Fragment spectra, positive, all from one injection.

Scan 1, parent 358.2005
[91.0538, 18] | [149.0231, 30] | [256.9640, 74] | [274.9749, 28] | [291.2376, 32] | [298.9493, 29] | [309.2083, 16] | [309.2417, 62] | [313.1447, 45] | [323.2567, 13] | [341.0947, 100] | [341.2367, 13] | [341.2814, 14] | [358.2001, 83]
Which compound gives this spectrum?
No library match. No confident formula. Low-mass fragments fit 91.0538 C7H7+. RT = 67 s

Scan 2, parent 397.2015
[101.0231, 7] = C4H5O3+ | [107.0854, 17] = C8H11+ | [119.0848, 32] = C9H11+ | [129.0538, 6] = C6H9O3+ | [133.0639, 28] = C9H9O+ | [135.0797, 61] = C9H11O+ | [145.1003, 6] = C11H13+ | [149.0952, 9] = C10H13O+ | [157.1001, 6] = C12H13+ | [171.1157, 6] = C13H15+ | [199.1103, 10] = C14H15O+ (C10H14O4 lost) | [207.1008, 51] = C12H15O3+ (C12H14O2 lost) | [263.1272, 38] = C15H19O4+ (C9H10O lost) | [397.2007, 100] = C24H29O5+ precursor
Which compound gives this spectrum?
Ion formula probably C24H29O5+. Confidence 0.58. RT = 72 s.
Ranked candidates for C24H30O6 [M+H-H2O]+: Dimethyldibenzylidene sorbitol, Cc1ccc(C2OC3COC(c4ccc(C)c(C)c4)OC3C(C(O)CO)O2)cc1C 10%; Cc1cc(C)cc(C2OC3COC(c4cc(C)cc(C)c4)OC3C(C(O)CO)O2)c1 3%; not listed 87%

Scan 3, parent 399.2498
[57.0717, 3] | [101.0949, 5] = C6H13O+ | [119.0849, 6] = C9H11+ | [135.0796, 5] = C9H11O+ | [136.0835, 3] | [137.0852, 2] | [143.0097, 3] = C2H8O5P+ | [199.0724, 26] = C6H16O5P+ | [208.1027, 3] | [256.9628, 4] | [265.1346, 4] | [299.1625, 42] = C12H28O6P+ (C6H12O lost) | [338.9666, 4] | [399.2519, 100] = C18H40O7P+ precursor
Annotation?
Tentatively Tri(butoxyethyl)phosphate, CCCCOCCOP(=O)(OCCOCCCC)OCCOCCCC (C18H39O7P, [M+H]+). Confidence 0.58. RT = 70 s.
Ranked candidates for C18H39O7P [M+H]+: Tri(butoxyethyl)phosphate, CCCCOCCOP(=O)(OCCOCCCC)OCCOCCCC 66%; tris[1-(2-methylpropoxy)ethyl] phosphate, CC(C)COC(C)OP(=O)(OC(C)OCC(C)C)OC(C)OCC(C)C 9%; not listed 25%

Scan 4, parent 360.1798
[105.0340, 17] = C7H5O+ | [163.0749, 100] = C10H11O2+ (C10H15NO3 lost) | [343.1545, 11] = C20H23O5+ (NH3 lost)
Which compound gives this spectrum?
[M+NH4]+ of C20H22O5; a weak lead is Di(propylene glycol) dibenzoate, CC(COCC(C)OC(=O)c1ccccc1)OC(=O)c1ccccc1 or something close to it. Confidence 0.58. RT = 57 s.
Ranked candidates for C20H22O5 [M+NH4]+: Di(propylene glycol) dibenzoate, CC(COCC(C)OC(=O)c1ccccc1)OC(=O)c1ccccc1 40%; 3-(3-benzoyloxypropoxy)propyl benzoate, O=C(OCCCOCCCOC(=O)c1ccccc1)c1ccccc1 8%; 2-(2-benzoyloxypropoxy)propyl benzoate, CC(COC(=O)c1ccccc1)OCC(C)OC(=O)c1ccccc1 4%; 2-(1-benzoyloxypropan-2-yloxy)propyl benzoate, CC(COC(=O)c1ccccc1)OC(C)COC(=O)c1ccccc1 3%; not listed 45%

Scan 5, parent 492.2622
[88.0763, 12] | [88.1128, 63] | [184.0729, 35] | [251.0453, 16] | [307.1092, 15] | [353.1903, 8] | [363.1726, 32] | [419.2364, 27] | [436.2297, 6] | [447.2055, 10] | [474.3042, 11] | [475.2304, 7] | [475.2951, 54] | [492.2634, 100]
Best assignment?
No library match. No confident formula. Precursor loses NH3 to 475.2304. Low-mass fragments fit 88.1128 C5H14N+, 88.0763 C4H10NO+. RT = 54 s

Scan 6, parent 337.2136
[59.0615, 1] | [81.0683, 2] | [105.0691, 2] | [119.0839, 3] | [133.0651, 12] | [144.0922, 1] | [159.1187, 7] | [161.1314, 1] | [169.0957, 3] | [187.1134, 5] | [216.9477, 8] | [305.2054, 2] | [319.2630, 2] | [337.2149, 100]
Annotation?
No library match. No confident formula. Low-mass fragments fit 59.0615 C2H7N2+. RT = 61 s

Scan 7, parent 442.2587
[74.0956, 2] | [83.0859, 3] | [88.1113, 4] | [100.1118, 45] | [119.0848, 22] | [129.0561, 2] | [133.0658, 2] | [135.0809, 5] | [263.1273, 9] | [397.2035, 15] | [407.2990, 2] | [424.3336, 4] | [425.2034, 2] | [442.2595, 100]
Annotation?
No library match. Formula candidates: C26H36NO5+, score 0.26. Low-mass fragments fit 100.1118 C6H14N+, 88.1113 C5H14N+, 83.0859 C6H11+. RT = 59 s

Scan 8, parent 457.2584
[59.0627, 11] | [88.1123, 13] | [119.0847, 24] = C9H11+ | [133.1001, 24] = C10H13+ | [135.0811, 8] = C9H11O+ | [156.1367, 5] | [157.1409, 6] | [161.1316, 73] = C12H17+ | [281.1382, 5] = C15H21O5+ (C12H16O lost) | [337.2047, 30] | [355.2148, 13] | [397.1774, 4] | [439.3177, 5] | [457.2571, 100] = C27H37O6+ precursor
Which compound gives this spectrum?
Ion formula probably C27H37O6+. This ion alone may not settle the call. Confidence 0.85. RT = 64 s

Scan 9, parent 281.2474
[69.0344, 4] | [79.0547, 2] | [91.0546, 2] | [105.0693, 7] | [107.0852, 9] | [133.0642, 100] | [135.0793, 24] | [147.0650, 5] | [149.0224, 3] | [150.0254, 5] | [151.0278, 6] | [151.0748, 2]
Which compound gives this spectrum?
Ion formula probably C18H33O2+. This ion alone may not settle the call. RT = 56 s

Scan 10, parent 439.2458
[88.1132, 5] | [111.0427, 7] = C6H7O2+ | [115.0567, 5] | [119.0851, 100] = C9H11+ | [133.0644, 13] = C9H9O+ | [151.0742, 7] = C9H11O2+ | [261.1120, 63] = C15H17O4+ (C12H18O lost) | [263.1270, 11] = C15H19O4+ (C12H16O lost) | [305.1704, 11] | [379.1410, 5] | [407.2818, 8] | [407.2989, 12] | [421.3243, 9] | [439.2475, 88] = C27H35O5+ precursor
Best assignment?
Ion formula probably C27H35O5+. Confidence 0.57. RT = 61 s

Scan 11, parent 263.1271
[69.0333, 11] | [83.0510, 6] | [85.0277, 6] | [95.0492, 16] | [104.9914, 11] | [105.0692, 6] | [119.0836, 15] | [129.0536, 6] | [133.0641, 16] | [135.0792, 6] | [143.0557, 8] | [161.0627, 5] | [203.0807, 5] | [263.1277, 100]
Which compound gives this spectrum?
Ion formula probably C15H19O4+. A better scan would help confirm this. RT = 66 s

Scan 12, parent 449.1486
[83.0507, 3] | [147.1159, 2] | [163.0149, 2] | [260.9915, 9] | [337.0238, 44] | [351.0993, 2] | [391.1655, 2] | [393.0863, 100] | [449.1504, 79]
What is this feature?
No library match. Formula candidates: C21H26N2O7P+, score 0.13. Precursor loses C4H8 to 393.0863. RT = 59 s

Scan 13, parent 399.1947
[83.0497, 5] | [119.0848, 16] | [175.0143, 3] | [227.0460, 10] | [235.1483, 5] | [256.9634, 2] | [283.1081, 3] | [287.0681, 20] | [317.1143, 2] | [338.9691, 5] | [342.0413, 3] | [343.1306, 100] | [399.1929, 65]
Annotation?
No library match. Formula candidates: C20H32O6P+, score 0.24; C22H27N2O5+, score 0.13. Precursor loses C4H8 to 343.1306. RT = 57 s

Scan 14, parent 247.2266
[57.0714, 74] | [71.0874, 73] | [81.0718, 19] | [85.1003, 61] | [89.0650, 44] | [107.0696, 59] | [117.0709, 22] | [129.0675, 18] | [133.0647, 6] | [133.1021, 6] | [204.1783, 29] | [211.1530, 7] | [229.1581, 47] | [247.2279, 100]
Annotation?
Ion formula probably C14H31O3+. A better scan would help confirm this. RT = 66 s

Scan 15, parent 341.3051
[71.0873, 9] | [95.0857, 9] = C7H11+ | [123.1157, 15] = C9H15+ | [141.1264, 8] = C9H17O+ | [161.1337, 10] | [245.2270, 18] = C18H29+ (C3H12O3 lost) | [259.1611, 11] | [263.2361, 22] = C18H31O+ (C3H10O2 lost) | [281.2468, 100] = C18H33O2+ (C3H8O lost) | [299.2559, 52] = C18H35O3+ (C3H6 lost) | [301.1370, 30] | [309.2439, 13] | [323.2617, 8] | [341.3054, 44] = C21H41O3+ precursor
Annotation?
C21H41O3+; most likely C21H40O3 as [M+H]+. No structure assigned. Confidence 0.72. RT = 67 s

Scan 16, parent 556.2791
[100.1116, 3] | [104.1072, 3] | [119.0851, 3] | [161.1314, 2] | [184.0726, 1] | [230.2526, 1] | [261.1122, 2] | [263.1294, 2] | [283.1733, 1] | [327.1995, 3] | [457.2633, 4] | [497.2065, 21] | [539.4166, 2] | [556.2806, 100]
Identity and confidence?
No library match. No confident formula. Low-mass fragments fit 104.1072 C5H14NO+, 100.1116 C6H14N+. RT = 62 s

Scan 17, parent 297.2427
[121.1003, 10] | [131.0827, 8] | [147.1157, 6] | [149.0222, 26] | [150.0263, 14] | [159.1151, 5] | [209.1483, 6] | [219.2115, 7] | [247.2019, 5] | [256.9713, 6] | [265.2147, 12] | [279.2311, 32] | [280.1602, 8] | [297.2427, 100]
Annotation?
Ion formula probably C18H33O3+. RT = 71 s

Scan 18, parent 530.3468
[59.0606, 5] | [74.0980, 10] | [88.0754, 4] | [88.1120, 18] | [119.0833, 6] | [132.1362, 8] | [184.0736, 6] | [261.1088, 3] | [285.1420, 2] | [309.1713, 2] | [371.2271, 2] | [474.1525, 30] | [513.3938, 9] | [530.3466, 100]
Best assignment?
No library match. No confident formula. Low-mass fragments fit 88.1120 C5H14N+, 88.0754 C4H10NO+, 59.0606 C2H7N2+. RT = 62 s

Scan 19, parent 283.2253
[69.0700, 28] = C5H9+ | [95.0862, 28] = C7H11+ (C10H20O3 lost) | [107.0845, 40] = C8H11+ (C9H20O3 lost) | [114.9611, 39] | [133.0636, 42] = C9H9O+ (C8H22O2 lost) | [163.0246, 26] | [223.1130, 26] | [247.2026, 34] | [247.2402, 52] | [251.2003, 55] = C16H27O2+ (CH4O lost) | [265.1552, 26] | [265.2167, 98] = C17H29O2+ (H2O lost) | [265.2539, 59] | [283.2277, 100] = C17H31O3+ precursor
Annotation?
Ion formula probably C17H31O3+. The call may need more than this one scan. Confidence 0.52. RT = 56 s

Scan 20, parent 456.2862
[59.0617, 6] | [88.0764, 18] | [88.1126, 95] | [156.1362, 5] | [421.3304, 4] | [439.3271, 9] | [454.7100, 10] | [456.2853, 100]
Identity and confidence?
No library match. No confident formula. Low-mass fragments fit 88.1126 C5H14N+, 88.0764 C4H10NO+, 59.0617 C2H7N2+. RT = 52 s

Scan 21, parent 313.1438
[65.0396, 2] | [91.0543, 82] = C7H7+ | [121.0271, 2] | [149.0226, 100] = C8H5O3+ (C11H16O lost) | [205.0861, 21] = C12H13O3+ (C7H8O lost) | [239.0697, 3] | [313.1435, 15] = C19H21O4+ precursor
Identity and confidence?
Likely Benzyl butyl phthalate, CCCCOC(=O)c1ccccc1C(=O)OCc1ccccc1 or a close isomer (C19H20O4, [M+H]+). Confidence 0.90. RT = 67 s.
Ranked candidates for C19H20O4 [M+H]+: Benzyl butyl phthalate, CCCCOC(=O)c1ccccc1C(=O)OCc1ccccc1 90%; not listed 10%

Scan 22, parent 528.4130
[85.1033, 2] | [88.1119, 3] | [89.0592, 5] = C4H9O2+ | [133.0850, 9] = C6H13O3+ | [177.1118, 3] = C8H17O4+ | [184.0730, 2] | [221.1389, 2] = C10H21O5+ | [229.2156, 3] = C14H29O2+ | [273.2386, 2] | [371.2268, 10] = C16H35O9+ (C10H23N lost) | [423.3446, 4] | [469.2325, 7] | [511.3847, 31] = C26H55O9+ (NH3 lost) | [528.4109, 100] = C26H58NO9+ precursor
What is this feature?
[M+NH4]+ of C26H54O9; a weak lead is CCCCCCCCCCOCCOCCOCCOCCOCCOCCOCCOCCO or something close to it. Likely class: Organooxygen compounds. Confidence 0.54. RT = 70 s.
Ranked candidates for C26H54O9 [M+NH4]+: CCCCCCCCCCOCCOCCOCCOCCOCCOCCOCCOCCO 54%; CC(C)CCCCCCCOCCOCCOCCOCCOCCOCCOCCOCCO 4%; CCCCCC(CCC)COCCOCCOCCOCCOCCOCCOCCOCCO 4%; not listed 38%

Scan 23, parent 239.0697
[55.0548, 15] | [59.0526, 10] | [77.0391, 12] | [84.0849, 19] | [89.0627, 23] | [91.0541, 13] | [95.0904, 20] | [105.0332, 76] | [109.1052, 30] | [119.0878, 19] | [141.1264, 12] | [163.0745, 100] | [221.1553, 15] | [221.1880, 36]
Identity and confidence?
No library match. No confident formula. Low-mass fragments fit 91.0541 C7H7+, 77.0391 C6H5+, 55.0548 C4H7+. RT = 68 s

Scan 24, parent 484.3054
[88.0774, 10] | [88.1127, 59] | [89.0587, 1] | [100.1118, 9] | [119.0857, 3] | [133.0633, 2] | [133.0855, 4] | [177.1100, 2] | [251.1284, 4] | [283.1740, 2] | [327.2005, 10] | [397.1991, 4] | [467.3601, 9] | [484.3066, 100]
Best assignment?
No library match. No confident formula. Low-mass fragments fit 100.1118 C6H14N+, 88.1127 C5H14N+. RT = 59 s

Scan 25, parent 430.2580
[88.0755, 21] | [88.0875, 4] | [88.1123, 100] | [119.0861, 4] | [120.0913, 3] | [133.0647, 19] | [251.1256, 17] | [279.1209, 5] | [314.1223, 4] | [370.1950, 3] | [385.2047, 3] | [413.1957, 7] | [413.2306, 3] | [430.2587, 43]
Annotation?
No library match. Formula candidates: C20H36N3O7+, score 0.16; C25H36NO5+, score 0.11. Low-mass fragments fit 88.1123 C5H14N+, 88.0755 C4H10NO+. RT = 58 s

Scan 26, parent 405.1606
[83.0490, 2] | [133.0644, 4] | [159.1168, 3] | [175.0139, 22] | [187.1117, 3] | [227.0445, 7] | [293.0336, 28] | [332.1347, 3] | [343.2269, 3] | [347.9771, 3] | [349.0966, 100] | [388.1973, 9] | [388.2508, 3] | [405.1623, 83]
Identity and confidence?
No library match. Formula candidates: C19H25N4O4S+, score 0.14. Precursor loses C4H8 to 349.0966. RT = 57 s

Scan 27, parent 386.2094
[83.0496, 11] = C5H7O+ | [133.0639, 3] | [175.0143, 7] = C6H8O4P+ | [227.0455, 4] | [257.0558, 12] = C11H14O5P+ (C8H19N lost) | [313.1197, 100] = C15H22O5P+ (C4H11N lost) | [369.1826, 99] = C19H30O5P+ (NH3 lost) | [386.2082, 12] = C19H33NO5P+ precursor
Identity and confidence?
Ion formula probably C19H33NO5P+. Confidence 0.57. RT = 50 s

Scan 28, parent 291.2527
[57.0704, 22] = C4H9+ | [71.0851, 8] = C5H11+ | [71.0938, 9] | [85.0998, 38] = C6H13+ | [88.0764, 8] | [89.0584, 17] | [105.0717, 13] | [133.0835, 37] | [151.0966, 70] = C6H15O4+ (C10H20 lost) | [173.1310, 11] | [215.1524, 9] | [230.1056, 9] | [273.1334, 14] | [291.2522, 100] = C16H35O4+ precursor
Best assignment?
Ion formula probably C16H35O4+. Confidence 0.67. RT = 66 s.
Ranked candidates for C16H34O4 [M+H]+: 2-[2-(2-decoxyethoxy)ethoxy]ethanol, CCCCCCCCCCOCCOCCOCCO 30%; 2-[2-[2-(7-methylnonoxy)ethoxy]ethoxy]ethanol, CCC(C)CCCCCCOCCOCCOCCO 4%; not listed 66%

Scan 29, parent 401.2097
[59.0616, 85] = C2H7N2+ | [88.0757, 23] = C4H10NO+ | [88.1124, 79] = C5H14N+ | [89.0791, 9] | [89.1157, 29] | [133.0650, 17] = C9H9O+ | [187.1109, 9] = C13H15O+ | [188.1150, 10] | [227.0472, 9] | [233.1179, 9] = C14H17O3+ (C8H12N2O2 lost) | [234.1185, 15] | [341.0927, 17] | [345.1383, 23] | [401.2057, 100] = C22H29N2O5+ precursor
Annotation?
Ion formula probably C22H29N2O5+. This ion alone may not settle the call. Confidence 0.52. RT = 61 s

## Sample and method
Source: Ovis aries
Study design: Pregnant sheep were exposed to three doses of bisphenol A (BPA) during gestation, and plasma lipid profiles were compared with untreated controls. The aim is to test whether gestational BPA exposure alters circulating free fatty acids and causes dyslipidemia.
This injection: dose: low; material: plasma; treatment: gestational BPA
Dataset: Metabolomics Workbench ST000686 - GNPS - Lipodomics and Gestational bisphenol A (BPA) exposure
